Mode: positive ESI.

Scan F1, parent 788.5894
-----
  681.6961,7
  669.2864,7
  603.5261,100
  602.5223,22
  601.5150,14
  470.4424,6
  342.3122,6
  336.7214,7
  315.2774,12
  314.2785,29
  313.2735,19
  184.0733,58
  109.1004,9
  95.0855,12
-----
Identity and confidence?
Fragments with one fitting formula: 109.1004 C8H13+, 95.0855 C7H11+. It comes off at 16.8 min.

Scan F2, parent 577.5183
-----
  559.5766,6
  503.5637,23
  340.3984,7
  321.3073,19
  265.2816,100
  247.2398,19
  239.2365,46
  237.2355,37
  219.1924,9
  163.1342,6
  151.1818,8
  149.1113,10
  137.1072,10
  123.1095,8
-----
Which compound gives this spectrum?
Tentative composition C37H69O4+. It comes off at 16.9 min.

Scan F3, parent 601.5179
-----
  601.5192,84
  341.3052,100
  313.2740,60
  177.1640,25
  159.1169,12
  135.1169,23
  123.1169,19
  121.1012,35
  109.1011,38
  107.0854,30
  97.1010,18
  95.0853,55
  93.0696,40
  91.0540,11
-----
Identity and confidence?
Tentative composition C39H69O4+. It comes off at 17.0 min.

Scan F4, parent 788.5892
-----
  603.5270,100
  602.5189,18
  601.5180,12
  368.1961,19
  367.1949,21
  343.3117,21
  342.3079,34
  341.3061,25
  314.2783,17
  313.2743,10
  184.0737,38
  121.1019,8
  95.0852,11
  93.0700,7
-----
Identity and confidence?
Fragments with one fitting formula: 95.0852 C7H11+, 93.0700 C7H9+. It comes off at 17.1 min.

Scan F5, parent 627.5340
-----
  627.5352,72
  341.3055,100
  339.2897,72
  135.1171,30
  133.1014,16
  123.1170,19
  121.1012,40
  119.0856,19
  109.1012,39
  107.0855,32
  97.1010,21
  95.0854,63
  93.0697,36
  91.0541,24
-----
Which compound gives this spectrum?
Tentative composition C41H71O4+. It comes off at 17.1 min.

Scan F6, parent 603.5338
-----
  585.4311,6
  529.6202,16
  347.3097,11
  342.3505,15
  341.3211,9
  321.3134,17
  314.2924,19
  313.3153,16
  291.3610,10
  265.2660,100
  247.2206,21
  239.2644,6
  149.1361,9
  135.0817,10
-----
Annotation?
Tentative composition C39H71O4+. Much of the strong signal is not assigned to this ion. It comes off at 17.2 min.

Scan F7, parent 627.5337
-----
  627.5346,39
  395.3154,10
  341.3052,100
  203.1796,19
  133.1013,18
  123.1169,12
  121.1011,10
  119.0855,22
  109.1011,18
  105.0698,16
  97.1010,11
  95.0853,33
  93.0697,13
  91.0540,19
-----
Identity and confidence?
Tentative composition C41H71O4+. It comes off at 17.2 min.

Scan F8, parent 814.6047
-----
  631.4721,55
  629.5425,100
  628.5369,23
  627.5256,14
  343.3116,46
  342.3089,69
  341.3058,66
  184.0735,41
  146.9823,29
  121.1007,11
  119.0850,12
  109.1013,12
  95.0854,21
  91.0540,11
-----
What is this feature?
Fragments with one fitting formula: 121.1007 C9H13+, 119.0850 C9H11+, 109.1013 C8H13+, 95.0854 C7H11+, 91.0540 C7H7+. It comes off at 17.4 min.

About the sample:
Organism: Homo sapiens
Mass spectrometer: LTQ Orbitrap Velos
Run details: time: 72 h; method: lipidomics LC-MS/MS positive mode, LTQ Orbitrap Velos; extract: chloroform/methanol lipid phase (MPLEx); material: hepatocarcinoma cell line cells; treatment: mock infection (no virus)
Title: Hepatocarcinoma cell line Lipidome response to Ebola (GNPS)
Keywords: omics, lipidomics, Ebola
Accession: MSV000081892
